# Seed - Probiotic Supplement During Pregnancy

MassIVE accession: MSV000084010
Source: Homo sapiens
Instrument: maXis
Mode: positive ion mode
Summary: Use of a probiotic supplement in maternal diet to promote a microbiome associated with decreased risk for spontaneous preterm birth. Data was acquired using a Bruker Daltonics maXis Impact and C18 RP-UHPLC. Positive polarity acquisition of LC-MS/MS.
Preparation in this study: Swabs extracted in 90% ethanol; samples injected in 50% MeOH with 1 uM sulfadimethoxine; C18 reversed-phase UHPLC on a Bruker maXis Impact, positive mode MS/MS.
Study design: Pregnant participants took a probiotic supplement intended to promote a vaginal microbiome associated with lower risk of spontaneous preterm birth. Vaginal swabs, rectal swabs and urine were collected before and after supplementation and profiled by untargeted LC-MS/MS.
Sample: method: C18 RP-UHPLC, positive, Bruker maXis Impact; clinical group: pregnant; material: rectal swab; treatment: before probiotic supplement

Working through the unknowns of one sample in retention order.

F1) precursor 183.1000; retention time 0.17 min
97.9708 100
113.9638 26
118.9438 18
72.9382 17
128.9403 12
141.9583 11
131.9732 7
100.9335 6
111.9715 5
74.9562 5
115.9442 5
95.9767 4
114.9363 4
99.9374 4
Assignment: Likely inorganic or metal-containing ion.

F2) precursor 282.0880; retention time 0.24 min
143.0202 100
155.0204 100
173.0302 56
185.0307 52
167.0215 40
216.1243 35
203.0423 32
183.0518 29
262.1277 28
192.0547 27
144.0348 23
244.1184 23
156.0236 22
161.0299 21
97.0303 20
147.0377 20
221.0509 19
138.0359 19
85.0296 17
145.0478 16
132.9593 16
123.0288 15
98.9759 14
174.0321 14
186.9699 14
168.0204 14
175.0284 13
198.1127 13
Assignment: Fragments with one fitting formula: 97.0303 C5H5O2+, 85.0296 C4H5O2+. Formula: undetermined. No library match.

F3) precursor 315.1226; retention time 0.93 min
149.0601 100 C9H9O2+ (piece *CCOC(=O)c1ccccc1)
105.0357 45
150.0619 10
235.9455 4
Assignment: [M+H]+ of C18H18O5, probably Diethylene glycol dibenzoate, O=C(OCCOCCOC(=O)c1ccccc1)c1ccccc1. This scan alone may not settle the call.
Ranked candidates for C18H18O5 [M+H]+: Diethylene glycol dibenzoate, O=C(OCCOCCOC(=O)c1ccccc1)c1ccccc1 0.83 | not listed 0.17

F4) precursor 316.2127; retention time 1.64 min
149.0613 100 C9H9O2+
216.1230 43 C10H18NO4+
105.0350 36 C7H5O+
159.0658 20 C7H11O4+
316.2127 16 C16H30NO5+ precursor
176.0915 13 C7H14NO4+
150.0643 10
99.0461 6 C5H7O2+
217.1288 5
115.0409 4 C5H7O3+
84.0855 4
177.0948 3
106.0390 3
Assignment: [M+H]+ of C16H29NO5; a weak lead is COC(=O)CCC(=O)OCCN1C(C)(C)CC(O)CC1(C)C or something close to it.
Ranked candidates for C16H29NO5 [M+H]+: COC(=O)CCC(=O)OCCN1C(C)(C)CC(O)CC1(C)C 0.41 | C=C(CC(=O)OC)OOCCN1C(C)(C)CC(O)CC1(C)C 0.07 | COC(=O)CCC(=O)OCCN1C(C)(C)CCC(O)C1(C)C 0.05 | not listed 0.47

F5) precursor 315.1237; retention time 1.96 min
149.0606 100 C9H9O2+
105.0347 44 C7H5O+
150.0636 13
216.1239 4
Assignment: Tentatively Diethylene glycol dibenzoate, O=C(OCCOCCOC(=O)c1ccccc1)c1ccccc1 (C18H18O5, [M+H]+).
Ranked candidates for C18H18O5 [M+H]+: Diethylene glycol dibenzoate, O=C(OCCOCCOC(=O)c1ccccc1)c1ccccc1 0.69 | not listed 0.31

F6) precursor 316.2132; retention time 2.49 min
102.0928 100 C5H12NO+
149.0606 80 C9H9O2+
105.0351 40 C7H5O+
123.1180 33 C9H15+
316.2123 20 C16H30NO5+ precursor
115.0408 20 C5H7O3+
128.1090 14 C7H14NO+
81.0723 12
103.0962 11
84.0822 10 C5H10N+
150.0622 7
184.1671 5
259.1235 4
106.0367 4
124.1193 3
Assignment: C16H30NO5+; most likely C16H29NO5 as [M+H]+. No structure assigned.
Ranked candidates for C16H29NO5 [M+H]+: COC(=O)CCC(=O)OCCN1C(C)(C)CC(O)CC1(C)C 0.21 | COC(=O)CCC(=O)OC1CC(C)(C)N(CCO)C(C)(C)C1 (in silico) 0.06 | not listed 0.73

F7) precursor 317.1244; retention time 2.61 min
149.0613 100 C9H9O2+
182.0588 65
194.0576 63
105.0355 52 C7H5O+
197.0814 38 C10H13O4+
178.0643 26
167.0729 20
152.0488 19
166.0642 18
209.0833 18 C11H13O4+
183.0636 15
179.0357 13
195.0614 13
153.0557 12 C8H9O3+
181.0884 11
205.0531 9
191.0690 9 C11H11O3+
263.0912 8 C14H15O5+
251.0893 8 C13H15O5+
220.0731 7
219.0690 7
235.0965 7 C13H15O4+
170.0576 6
150.0641 6
177.0583 6
192.0749 6
207.0644 6 C11H11O4+
163.0395 5 C9H7O3+
Assignment: C14H21O8+; most likely C14H20O8 as [M+H]+. No structure assigned. This scan alone may not settle the call.

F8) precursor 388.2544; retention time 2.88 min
89.0620 100
133.0859 79 C6H13O3+
174.1124 62 C8H16NO3+
177.1141 45 C8H17O4+
Assignment: Ion formula probably C16H38NO9+.

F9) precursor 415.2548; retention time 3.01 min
89.0611 100 C4H9O2+ (piece *CCOCCO)
133.0872 76 C6H13O3+ (piece *CCOCCOCCO)
202.1082 19
177.1138 13 C8H17O4+ (piece *CCOCCOCCOCCO)
145.0507 9 C6H9O4+
216.1227 8
134.0906 7
Assignment: [M+H]+ of C18H38O10, probably Nonaethylene glycol, OCCOCCOCCOCCOCCOCCOCCOCCOCCO.
Ranked candidates for C18H38O10 [M+H]+: Nonaethylene glycol, OCCOCCOCCOCCOCCOCCOCCOCCOCCO 0.83 | not listed 0.17

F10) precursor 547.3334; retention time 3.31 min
133.0873 100 C6H13O3+ (piece *CCOCCOCCO)
89.0612 98 C4H9O2+ (piece *CCOCCO)
177.1139 34 C8H17O4+ (piece *CCOCCOCCOCCO)
337.1035 29
134.0909 10
545.2033 7
178.1160 6
87.0472 5
90.0637 5
338.1061 5
175.0978 4 C8H15O4+
161.1184 3
233.0807 3
547.3392 3 C24H51O13+ precursor
88.0524 3
339.1143 3
181.0498 3
Assignment: [M+H]+ of C24H50O13, probably dodecaethylene glycol, OCCOCCOCCOCCOCCOCCOCCOCCOCCOCCOCCOCCO.
Ranked candidates for C24H50O13 [M+H]+: dodecaethylene glycol, OCCOCCOCCOCCOCCOCCOCCOCCOCCOCCOCCOCCO 0.78 | not listed 0.22

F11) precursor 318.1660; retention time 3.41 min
149.0619 100 C9H9O2+
150.0644 96
105.0351 74 C7H5O+
181.0516 68
Assignment: Ion formula probably C13H24N3O6+. The call may need more than this one scan.
Ranked candidates for C13H23N3O6 [M+H]+: Ile-Asp-Ala, CCC(C)C(N)C(=O)NC(CC(=O)O)C(=O)NC(C)C(=O)O 0.16 | Leu-Asp-Ala, CC(C)CC(N)C(=O)NC(CC(=O)O)C(=O)NC(C)C(=O)O 0.06 | not listed 0.78

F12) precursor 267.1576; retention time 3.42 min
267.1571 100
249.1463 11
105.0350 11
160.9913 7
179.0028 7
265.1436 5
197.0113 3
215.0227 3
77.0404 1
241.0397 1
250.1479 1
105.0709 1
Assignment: C13H24NaO4+; most likely C13H24O4 as [M+Na]+. No structure assigned.

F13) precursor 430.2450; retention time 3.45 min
216.1244 100 C10H18NO4+
159.0661 33 C7H11O4+ (piece *CCOC(=O)CCC(=O)OC)
123.1179 17 C9H15+
217.1264 15
115.0390 9 C5H7O3+ (piece *C(=O)CCC(=O)OC)
430.2443 7 C21H36NO8+ precursor
242.1403 6 C12H20NO4+
99.0447 6 C5H7O2+
176.0923 5 C7H14NO4+
102.0929 4
160.0687 3
84.0832 3
267.1559 2
81.0699 2
Assignment: [M+H]+ of C21H35NO8, probably COC(=O)CCC(=O)OCCN1C(C)(C)CC(OC(=O)CCC(=O)OC)CC1(C)C.
Ranked candidates for C21H35NO8 [M+H]+: COC(=O)CCC(=O)OCCN1C(C)(C)CC(OC(=O)CCC(=O)OC)CC1(C)C 0.78 | not listed 0.22

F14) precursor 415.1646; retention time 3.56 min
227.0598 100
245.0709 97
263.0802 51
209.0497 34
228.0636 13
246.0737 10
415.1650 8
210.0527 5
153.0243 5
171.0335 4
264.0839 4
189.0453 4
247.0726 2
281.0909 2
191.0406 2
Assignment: Probably not a sample metabolite as such: calcium adduct ion, CaC18H31O8+. This scan alone may not settle the call.

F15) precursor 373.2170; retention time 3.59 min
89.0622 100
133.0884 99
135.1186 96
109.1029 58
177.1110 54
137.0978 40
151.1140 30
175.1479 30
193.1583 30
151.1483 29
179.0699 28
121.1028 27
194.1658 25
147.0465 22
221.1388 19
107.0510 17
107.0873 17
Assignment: Fragments with one fitting formula: 135.1186 C10H15+, 121.1028 C9H13+, 109.1029 C8H13+, 107.0873 C8H11+. Formula: undetermined. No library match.

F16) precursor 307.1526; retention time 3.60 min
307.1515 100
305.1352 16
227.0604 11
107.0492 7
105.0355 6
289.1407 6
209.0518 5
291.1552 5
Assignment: Ion formula probably C15H24NaO5+.

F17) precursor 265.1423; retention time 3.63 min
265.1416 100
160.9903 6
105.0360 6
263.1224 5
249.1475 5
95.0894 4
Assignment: Ion formula probably C15H21O4+. This scan alone may not settle the call.

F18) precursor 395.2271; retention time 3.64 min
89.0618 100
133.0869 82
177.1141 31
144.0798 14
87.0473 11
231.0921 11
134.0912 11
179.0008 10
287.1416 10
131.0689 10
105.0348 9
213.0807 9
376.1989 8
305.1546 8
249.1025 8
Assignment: Probably not a sample metabolite as such: magnesium adduct ion, MgC18H33N3O5+.

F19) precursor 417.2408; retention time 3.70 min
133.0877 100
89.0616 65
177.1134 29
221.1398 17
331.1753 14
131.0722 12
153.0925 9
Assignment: Fragments with one fitting formula: 89.0616 C4H9O2+. Candidate ion formulas, none certain: C23H33N2O5+ (score 0.11, explains 100%). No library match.
